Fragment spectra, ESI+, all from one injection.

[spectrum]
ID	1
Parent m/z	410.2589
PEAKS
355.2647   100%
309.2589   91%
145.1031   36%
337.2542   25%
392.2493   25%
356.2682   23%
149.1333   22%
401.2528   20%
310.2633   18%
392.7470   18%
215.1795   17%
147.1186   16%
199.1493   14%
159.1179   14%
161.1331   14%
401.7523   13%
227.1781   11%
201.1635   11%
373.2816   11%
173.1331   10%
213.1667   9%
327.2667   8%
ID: Mass differences fit H2O to 392.2493. Low-mass fragments fit 173.1331 C13H17+, 161.1331 C12H17+, 159.1179 C12H15+, 149.1333 C11H17+, 147.1186 C11H15+, 145.1031 C11H13+. Retention 6.1 min.

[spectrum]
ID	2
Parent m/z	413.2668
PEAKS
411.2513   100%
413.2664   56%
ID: Best ion formula, uncertain: C24H38NaO4+. Retention 6.1 min.

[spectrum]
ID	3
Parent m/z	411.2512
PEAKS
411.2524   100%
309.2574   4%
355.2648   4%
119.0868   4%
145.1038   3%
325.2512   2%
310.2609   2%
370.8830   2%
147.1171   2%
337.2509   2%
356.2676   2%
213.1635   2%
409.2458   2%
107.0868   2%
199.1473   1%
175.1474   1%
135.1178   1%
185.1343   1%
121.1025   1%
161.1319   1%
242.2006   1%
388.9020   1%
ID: [M+Na]+ of C24H36O4; best candidate, uncertain: 3,12-Diketocholanic acid, CC(CCC(=O)O)C1CCC2C3CCC4CC(=O)CCC4(C)C3CC(=O)C12C. Class: Steroids and steroid derivatives. Retention 6.2 min.
Fragment ions: 411.2524 = C24H36NaO4+ precursor | 337.2509 = C22H34NaO+ (C2H2O3 lost) | 325.2512 = C21H34NaO+ (C3H2O3 lost) | 185.1343 = C14H17+ | 147.1171 = C11H15+ | 135.1178 = C10H15+ | 121.1025 = C9H13+ | 119.0868 = C9H11+ | 107.0868 = C8H11+
Candidates for C24H36O4 [M+Na]+, with the chance of each: 53% 3,12-Diketocholanic acid, CC(CCC(=O)O)C1CCC2C3CCC4CC(=O)CCC4(C)C3CC(=O)C12C | 47% not listed

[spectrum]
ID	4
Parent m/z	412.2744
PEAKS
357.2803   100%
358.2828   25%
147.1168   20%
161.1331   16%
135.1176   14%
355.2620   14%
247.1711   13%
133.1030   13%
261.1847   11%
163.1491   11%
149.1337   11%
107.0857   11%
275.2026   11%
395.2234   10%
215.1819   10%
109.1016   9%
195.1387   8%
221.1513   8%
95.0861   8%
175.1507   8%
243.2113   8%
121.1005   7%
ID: Low-mass fragments fit 163.1491 C12H19+, 161.1331 C12H17+, 149.1337 C11H17+, 135.1176 C10H15+, 133.1030 C10H13+, 109.1016 C8H13+, 107.0857 C8H11+, 95.0861 C7H11+. Retention 6.4 min.

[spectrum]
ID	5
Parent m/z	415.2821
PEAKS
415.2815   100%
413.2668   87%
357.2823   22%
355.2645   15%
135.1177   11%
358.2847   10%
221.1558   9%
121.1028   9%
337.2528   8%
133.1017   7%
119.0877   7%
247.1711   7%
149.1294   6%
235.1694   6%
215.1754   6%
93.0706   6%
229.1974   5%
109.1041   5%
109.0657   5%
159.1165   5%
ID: Low-mass fragments fit 149.1294 C6H17N2O2+, 135.1177 C10H15+, 133.1017 C10H13+, 121.1028 C9H13+, 93.0706 C7H9+. Ranked ion formulas (unconfirmed): C24H40NaO4+ 0.32. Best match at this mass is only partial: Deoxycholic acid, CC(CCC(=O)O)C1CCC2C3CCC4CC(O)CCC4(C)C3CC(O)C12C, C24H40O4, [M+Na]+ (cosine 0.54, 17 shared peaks). Retention 6.5 min.

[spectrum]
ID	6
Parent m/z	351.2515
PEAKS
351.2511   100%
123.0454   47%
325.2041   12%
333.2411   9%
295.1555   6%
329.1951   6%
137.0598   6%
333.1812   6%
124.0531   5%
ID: Mass differences fit H2O to 333.2411. Ranked ion formulas (unconfirmed): C21H35O4+ 0.68; C19H36NaO4+ 0.13. Top candidate: [M+H]+ of C21H34O4. Assuming C21H35O4+: fragments: 137.0598 C8H9O2+, 123.0454 C7H7O2+. Retention 6.8 min.

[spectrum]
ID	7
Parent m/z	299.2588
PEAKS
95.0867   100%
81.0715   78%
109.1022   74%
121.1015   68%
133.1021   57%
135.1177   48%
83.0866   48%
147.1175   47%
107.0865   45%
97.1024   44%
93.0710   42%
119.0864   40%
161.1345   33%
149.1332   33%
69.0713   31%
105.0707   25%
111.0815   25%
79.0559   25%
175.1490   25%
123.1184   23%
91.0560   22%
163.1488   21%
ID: Tentatively the lipid FA 18:1;O (C18H34O3, [M+H]+). Retention 7.0 min.
Fragment ions: 163.1488 = C12H19+ | 161.1345 = C12H17+ | 149.1332 = C11H17+ | 147.1175 = C11H15+ | 135.1177 = C10H15+ | 133.1021 = C10H13+ | 123.1184 = C9H15+ | 121.1015 = C9H13+ | 119.0864 = C9H11+ | 111.0815 = C7H11O+ | 109.1022 = C8H13+ | 107.0865 = C8H11+ | 105.0707 = C8H9+ | 97.1024 = C7H13+ | 95.0867 = C7H11+ | 93.0710 = C7H9+ | 83.0866 = C6H11+ | 69.0713 = C5H9+

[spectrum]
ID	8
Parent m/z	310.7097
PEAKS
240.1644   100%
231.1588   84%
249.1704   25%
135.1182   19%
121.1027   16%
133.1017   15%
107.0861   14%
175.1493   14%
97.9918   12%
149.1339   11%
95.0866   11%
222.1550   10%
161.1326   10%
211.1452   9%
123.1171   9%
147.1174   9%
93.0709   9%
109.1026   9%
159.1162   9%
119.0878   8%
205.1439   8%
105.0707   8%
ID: Low-mass fragments fit 109.1026 C8H13+, 107.0861 C8H11+, 105.0707 C8H9+, 95.0866 C7H11+, 93.0709 C7H9+. Retention 7.6 min.

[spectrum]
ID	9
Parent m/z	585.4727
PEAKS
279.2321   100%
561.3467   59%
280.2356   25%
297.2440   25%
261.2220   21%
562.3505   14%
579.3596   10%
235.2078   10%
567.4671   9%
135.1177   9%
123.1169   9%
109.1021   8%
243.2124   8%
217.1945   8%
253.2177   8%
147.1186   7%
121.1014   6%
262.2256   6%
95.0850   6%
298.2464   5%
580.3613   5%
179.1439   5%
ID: Best ion formula, uncertain: C34H65O7+. Retention 7.7 min.
Fragment ions: 567.4671 = C34H63O6+ (H2O lost) | 297.2440 = C18H33O3+ | 279.2321 = C18H31O2+ | 261.2220 = C18H29O+ | 253.2177 = C16H29O2+ | 243.2124 = C18H27+ | 235.2078 = C16H27O+ | 179.1439 = C12H19O+ | 147.1186 = C11H15+ | 135.1177 = C10H15+ | 123.1169 = C9H15+ | 121.1014 = C9H13+ | 109.1021 = C8H13+

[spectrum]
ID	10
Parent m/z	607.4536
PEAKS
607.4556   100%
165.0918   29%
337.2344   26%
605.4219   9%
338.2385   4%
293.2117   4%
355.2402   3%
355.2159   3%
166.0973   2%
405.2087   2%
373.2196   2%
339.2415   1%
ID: Best ion formula, uncertain: C34H64NaO7+. This scan alone may not settle the call. Retention 7.7 min.

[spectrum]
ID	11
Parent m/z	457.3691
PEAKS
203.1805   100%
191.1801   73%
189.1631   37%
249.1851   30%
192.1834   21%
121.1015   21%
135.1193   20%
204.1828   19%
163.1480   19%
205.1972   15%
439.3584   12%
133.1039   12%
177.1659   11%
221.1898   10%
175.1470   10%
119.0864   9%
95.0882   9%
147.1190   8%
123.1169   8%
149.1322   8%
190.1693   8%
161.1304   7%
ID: Tentatively Oleanolic acid, CC1(C)CCC2(C(=O)O)CCC3(C)C(=CCC4C5(C)CCC(O)C(C)(C)C5CCC43C)C2C1 or a related isomer (C30H48O3, [M+H]+). Class: Prenol lipids. Retention 8.0 min.
Fragment ions: 439.3584 = C30H47O2+ (H2O lost) | 249.1851 = C16H25O2+ | 205.1972 = C15H25+ | 203.1805 = C15H23+ | 191.1801 = C14H23+ | 177.1659 = C13H21+ | 123.1169 = C9H15+ | 121.1015 = C9H13+ | 119.0864 = C9H11+
Candidates for C30H48O3 [M+H]+, with the chance of each: 21% Oleanolic acid, CC1(C)CCC2(C(=O)O)CCC3(C)C(=CCC4C5(C)CCC(O)C(C)(C)C5CCC43C)C2C1 | 12% Ursolic acid, CC1CCC2(C(=O)O)CCC3(C)C(=CCC4C5(C)CCC(O)C(C)(C)C5CCC43C)C2C1C | 7% Katonic acid, CC1(C(=O)O)CCC2(C)CCC3(C)C(=CCC4C5(C)CCC(O)C(C)(C)C5CCC43C)C2C1 | 5% Ursolic acid (Malol), CC1CC(C(=O)O)C2CCC3(C)C(=CCC4C5(C)CCC(O)C(C)(C)C5CCC43C)C2C1C | 5% Oleanolic Acid (Caryophyllin), CC1(C)CC(C(=O)O)C2CCC3(C)C(=CCC4C5(C)CCC(O)C(C)(C)C5CCC43C)C2C1 | 50% not listed

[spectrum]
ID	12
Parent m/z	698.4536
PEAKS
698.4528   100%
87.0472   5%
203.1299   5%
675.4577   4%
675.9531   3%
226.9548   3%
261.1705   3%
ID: Likely siloxane background ion. This scan alone may not settle the call. Retention 9.7 min.

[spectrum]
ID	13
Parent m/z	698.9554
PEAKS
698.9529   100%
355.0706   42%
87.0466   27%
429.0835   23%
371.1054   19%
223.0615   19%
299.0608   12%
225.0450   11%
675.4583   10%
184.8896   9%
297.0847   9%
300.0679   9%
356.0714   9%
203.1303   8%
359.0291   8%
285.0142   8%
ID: Likely siloxane background ion. Retention 9.8 min.

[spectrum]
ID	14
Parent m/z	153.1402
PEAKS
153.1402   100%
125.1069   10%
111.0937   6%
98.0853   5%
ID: Best ion formula, uncertain: C9H17N2+. This scan alone may not settle the call. Retention 11.0 min.

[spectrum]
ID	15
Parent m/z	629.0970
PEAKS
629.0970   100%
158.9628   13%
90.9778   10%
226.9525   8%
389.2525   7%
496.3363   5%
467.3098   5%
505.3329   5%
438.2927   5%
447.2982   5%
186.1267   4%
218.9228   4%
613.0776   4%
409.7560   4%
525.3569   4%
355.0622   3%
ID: Likely inorganic or metal-containing ion. This scan alone may not settle the call. Retention 11.0 min.

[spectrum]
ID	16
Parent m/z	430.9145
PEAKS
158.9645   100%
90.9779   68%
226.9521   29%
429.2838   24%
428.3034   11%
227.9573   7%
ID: Reads as salt cluster ion (C6H6O12Na7+). Retention 11.1 min.

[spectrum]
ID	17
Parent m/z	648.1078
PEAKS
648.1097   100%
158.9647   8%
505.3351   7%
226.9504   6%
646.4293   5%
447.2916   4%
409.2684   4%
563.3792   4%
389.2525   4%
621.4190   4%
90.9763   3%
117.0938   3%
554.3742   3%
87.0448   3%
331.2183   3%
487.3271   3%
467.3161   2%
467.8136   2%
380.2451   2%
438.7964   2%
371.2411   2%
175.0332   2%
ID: Likely inorganic or metal-containing ion. This scan alone may not settle the call. Retention 11.3 min.

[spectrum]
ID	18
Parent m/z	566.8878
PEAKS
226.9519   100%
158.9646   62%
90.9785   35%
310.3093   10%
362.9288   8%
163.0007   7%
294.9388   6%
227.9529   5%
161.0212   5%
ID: Likely inorganic or metal-containing ion. Retention 11.4 min.

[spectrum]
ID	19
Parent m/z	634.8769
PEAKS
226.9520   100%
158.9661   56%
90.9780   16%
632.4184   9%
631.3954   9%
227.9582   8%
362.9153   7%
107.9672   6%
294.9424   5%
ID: Likely inorganic or metal-containing ion. Retention 11.4 min.

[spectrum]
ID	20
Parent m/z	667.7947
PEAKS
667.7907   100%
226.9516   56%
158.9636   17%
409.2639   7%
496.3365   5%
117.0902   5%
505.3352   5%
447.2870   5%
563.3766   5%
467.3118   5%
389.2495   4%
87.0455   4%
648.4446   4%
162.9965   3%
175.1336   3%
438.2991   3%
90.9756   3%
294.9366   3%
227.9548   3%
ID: Likely inorganic or metal-containing ion. This scan alone may not settle the call. Retention 11.5 min.

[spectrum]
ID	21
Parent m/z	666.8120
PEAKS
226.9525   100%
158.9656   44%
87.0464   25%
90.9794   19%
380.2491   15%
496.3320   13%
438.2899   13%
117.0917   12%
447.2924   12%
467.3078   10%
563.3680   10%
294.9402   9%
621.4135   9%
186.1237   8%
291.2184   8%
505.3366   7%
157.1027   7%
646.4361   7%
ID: Likely inorganic or metal-containing ion. This scan alone may not settle the call. Retention 11.5 min.

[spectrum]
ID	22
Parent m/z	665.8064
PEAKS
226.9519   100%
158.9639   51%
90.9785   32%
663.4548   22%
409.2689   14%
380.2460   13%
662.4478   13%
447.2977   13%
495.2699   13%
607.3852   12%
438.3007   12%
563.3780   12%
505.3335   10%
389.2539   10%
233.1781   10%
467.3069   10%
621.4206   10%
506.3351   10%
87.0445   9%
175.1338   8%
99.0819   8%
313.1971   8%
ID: Likely inorganic or metal-containing ion. This scan alone may not settle the call. Retention 11.5 min.

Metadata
Source: Mus musculus
Acquired on: maXis
Preparation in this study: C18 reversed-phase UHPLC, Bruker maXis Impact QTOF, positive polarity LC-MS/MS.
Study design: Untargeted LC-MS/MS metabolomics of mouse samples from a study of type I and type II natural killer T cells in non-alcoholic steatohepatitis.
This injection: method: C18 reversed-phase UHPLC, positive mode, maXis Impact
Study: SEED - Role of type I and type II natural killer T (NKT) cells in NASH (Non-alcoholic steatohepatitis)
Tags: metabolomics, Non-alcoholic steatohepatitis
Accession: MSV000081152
